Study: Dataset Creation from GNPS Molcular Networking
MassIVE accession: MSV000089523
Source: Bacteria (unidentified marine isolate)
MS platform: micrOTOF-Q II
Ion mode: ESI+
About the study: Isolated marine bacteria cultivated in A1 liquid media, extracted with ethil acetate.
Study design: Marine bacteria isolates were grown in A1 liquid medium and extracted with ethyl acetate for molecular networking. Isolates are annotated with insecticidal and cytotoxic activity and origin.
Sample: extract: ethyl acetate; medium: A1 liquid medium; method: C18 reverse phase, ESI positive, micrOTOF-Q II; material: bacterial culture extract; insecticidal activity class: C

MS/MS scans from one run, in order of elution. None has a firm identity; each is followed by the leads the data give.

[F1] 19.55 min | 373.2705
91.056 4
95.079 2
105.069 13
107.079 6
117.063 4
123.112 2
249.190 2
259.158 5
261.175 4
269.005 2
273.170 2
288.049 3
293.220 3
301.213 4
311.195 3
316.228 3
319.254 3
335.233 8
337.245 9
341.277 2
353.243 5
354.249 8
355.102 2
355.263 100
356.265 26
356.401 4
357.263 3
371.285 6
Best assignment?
The ion is C24H37O3+. A better scan would help confirm this.
Peaks:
  105.069 C8H9+
  301.213 C20H29O2+ (loss of C4H8O)
  355.263 C24H35O2+ (loss of H2O)

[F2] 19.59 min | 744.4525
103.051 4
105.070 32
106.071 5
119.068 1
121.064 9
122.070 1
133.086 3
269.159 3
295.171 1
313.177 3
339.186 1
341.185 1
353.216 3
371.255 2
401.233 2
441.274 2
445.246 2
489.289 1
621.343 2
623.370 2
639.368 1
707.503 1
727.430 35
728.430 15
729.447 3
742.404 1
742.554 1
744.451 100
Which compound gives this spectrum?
Formula candidates: C44H62N3O7+ (score 0.12, explains 97%); C48H59FN3O3+ (score 0.12, explains 97%).

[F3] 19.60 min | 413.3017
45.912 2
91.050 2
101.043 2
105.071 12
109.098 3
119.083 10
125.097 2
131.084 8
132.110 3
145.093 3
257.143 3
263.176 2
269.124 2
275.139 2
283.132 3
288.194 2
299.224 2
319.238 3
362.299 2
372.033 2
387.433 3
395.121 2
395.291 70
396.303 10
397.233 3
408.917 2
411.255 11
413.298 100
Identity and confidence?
Losses from the precursor: H2O to 395.291. Formula candidates: C27H41O3+ (score 0.58, explains 51%); C22H41N2O5+ (score 0.39, explains 51%). If C27H41O3+: assigned ions: 395.291 C27H39O2+, 319.238 C24H31+, 131.084 C10H11+, 119.083 C9H11+, 105.071 C8H9+.

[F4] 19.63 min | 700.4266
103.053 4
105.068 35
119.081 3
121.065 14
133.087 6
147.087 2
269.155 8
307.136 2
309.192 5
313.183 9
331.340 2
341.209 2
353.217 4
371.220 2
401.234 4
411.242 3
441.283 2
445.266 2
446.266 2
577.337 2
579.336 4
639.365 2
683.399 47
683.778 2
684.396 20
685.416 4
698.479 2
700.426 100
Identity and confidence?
Losses from the precursor: NH3 to 683.399. Formula candidates: C36H62NO12+ (score 0.44, explains 94%); C42H58N3O6+ (score 0.10, explains 97%).

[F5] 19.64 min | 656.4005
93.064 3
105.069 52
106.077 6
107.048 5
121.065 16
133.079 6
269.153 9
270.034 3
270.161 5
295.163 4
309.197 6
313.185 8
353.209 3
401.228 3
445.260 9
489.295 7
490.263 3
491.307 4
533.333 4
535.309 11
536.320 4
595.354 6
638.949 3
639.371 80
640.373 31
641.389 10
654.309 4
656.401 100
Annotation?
Losses from the precursor: NH3 to 639.371. Formula candidates: C40H54N3O5+ (score 0.10, explains 96%).

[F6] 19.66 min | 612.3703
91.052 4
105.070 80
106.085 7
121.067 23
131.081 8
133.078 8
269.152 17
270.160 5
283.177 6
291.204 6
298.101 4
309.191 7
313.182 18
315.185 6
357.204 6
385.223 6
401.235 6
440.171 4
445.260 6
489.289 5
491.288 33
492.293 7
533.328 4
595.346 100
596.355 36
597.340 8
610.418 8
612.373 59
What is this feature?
Losses from the precursor: NH3 to 595.346. Fragments with one fitting formula: 106.085 C4H12NO2+.

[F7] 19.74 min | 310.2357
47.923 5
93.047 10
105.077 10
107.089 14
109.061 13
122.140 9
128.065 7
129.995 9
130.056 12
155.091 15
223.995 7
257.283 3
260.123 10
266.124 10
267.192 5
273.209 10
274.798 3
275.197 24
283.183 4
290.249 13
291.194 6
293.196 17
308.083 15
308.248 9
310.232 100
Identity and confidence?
Best ion formula, uncertain: C16H33NNaO3+. Another ion of the same compound would help confirm this.

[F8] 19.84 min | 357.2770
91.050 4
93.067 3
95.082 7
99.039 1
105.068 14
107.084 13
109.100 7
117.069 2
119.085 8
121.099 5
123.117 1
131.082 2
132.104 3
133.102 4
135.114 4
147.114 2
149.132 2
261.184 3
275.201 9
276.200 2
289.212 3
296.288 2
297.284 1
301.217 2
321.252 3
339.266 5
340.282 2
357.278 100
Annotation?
Best ion formula, uncertain: C24H37O2+.
Peaks:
  105.068 C8H9+
  107.084 C8H11+
  109.100 C8H13+
  117.069 C9H9+
  119.085 C9H11+
  121.099 C9H13+
  123.117 C9H15+
  133.102 C10H13+
  135.114 C10H15+
  149.132 C11H17+
  261.184 C17H25O2+ (loss of C7H12)
  275.201 C18H27O2+ (loss of C6H10)
  289.212 C19H29O2+ (loss of C5H8)
  301.217 C20H29O2+ (loss of C4H8)
  339.266 C24H35O+ (loss of H2O)
  357.278 C24H37O2+ (precursor)

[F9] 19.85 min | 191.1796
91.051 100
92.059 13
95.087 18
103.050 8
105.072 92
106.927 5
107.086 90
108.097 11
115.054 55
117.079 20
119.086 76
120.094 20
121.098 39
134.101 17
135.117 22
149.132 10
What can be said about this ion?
Best ion formula, uncertain: C14H23+. A better scan would help confirm this. Much of the strong signal is not assigned to this ion.

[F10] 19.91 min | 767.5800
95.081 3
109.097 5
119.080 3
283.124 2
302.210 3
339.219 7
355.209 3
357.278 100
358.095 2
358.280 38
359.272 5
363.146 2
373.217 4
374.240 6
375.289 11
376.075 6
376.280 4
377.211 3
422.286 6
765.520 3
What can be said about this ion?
Ion C48H79O7+, likely [M+H]+ of C48H78O7; structure open.
Peaks:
  339.219 C19H31O5+
  357.278 C24H37O2+
  359.272 C27H35+
  375.289 C24H39O3+
Chance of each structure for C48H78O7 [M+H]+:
  CC(CCC(=O)OC1CCC2(C)C(C1)CC(O)C1C2CCC2(C)C(C(C)CCC(=O)O)CCC12)C1CCC2C3C(O)CC4CC(O)CCC4(C)C3CCC12C: 0.15
  CC(CCC(=O)OC1CCC2(C)C(CCC3C2CC(O)C2(C)C(C(C)CCC(=O)O)CCC32)C1)C1CCC2C3CCC4CC(O)CCC4(C)C3CC(O)C12C: 0.04
  other: 0.81

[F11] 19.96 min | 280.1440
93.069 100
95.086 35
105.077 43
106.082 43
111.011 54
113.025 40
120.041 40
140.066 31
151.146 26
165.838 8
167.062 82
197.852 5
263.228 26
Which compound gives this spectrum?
Fragments with one fitting formula: 95.086 C7H11+.

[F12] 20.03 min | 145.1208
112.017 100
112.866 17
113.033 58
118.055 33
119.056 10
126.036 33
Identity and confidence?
Best ion formula, uncertain: C8H17O2+. A better scan would help confirm this. Much of the strong signal is not assigned to this ion.

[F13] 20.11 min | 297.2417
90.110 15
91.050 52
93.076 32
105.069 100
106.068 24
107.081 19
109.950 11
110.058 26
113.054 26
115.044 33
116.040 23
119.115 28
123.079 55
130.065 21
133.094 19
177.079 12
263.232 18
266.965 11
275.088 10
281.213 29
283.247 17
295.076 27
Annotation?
Best ion formula, uncertain: C18H33O3+. A better scan would help confirm this. Much of the strong signal is not assigned to this ion.

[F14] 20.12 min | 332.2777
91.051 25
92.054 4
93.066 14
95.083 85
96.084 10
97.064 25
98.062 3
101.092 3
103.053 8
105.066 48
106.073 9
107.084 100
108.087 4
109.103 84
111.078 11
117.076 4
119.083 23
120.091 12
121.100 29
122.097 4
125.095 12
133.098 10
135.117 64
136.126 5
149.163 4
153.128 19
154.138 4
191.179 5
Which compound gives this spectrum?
Ion C18H38NO4+, likely [M+NH4]+ of C18H34O4; structure open.
Peaks:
  97.064 C6H9O+
  103.053 C8H7+
  107.084 C8H11+
  111.078 C7H11O+
  119.083 C9H11+
  121.100 C9H13+
  125.095 C8H13O+
  135.117 C10H15+
  153.128 C10H17O+

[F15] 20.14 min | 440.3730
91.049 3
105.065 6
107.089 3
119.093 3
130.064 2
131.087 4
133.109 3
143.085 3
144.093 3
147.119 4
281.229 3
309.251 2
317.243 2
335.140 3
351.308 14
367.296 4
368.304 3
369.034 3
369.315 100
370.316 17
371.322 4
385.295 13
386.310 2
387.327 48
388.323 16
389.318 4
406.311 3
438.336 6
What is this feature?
Ion C26H50NO4+, likely [M+NH4]+ of C26H46O4; structure open.
Peaks:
  369.315 C26H41O+ (loss of H9NO3)
  387.327 C26H43O2+ (loss of 2 H2O + NH3)
  388.323 C25H42NO2+ (loss of CH8O2)
Chance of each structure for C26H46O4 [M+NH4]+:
  CC(CCC(C)(C)O)C1CCC2C3C(O)CC4CC(O)CCC4(C)C3CC(O)C12C: 0.41
  CCC(O)CCC(C)C1CCC2C3C(O)CC4CC(O)CCC4(C)C3CC(O)C12C: 0.10
  other: 0.49
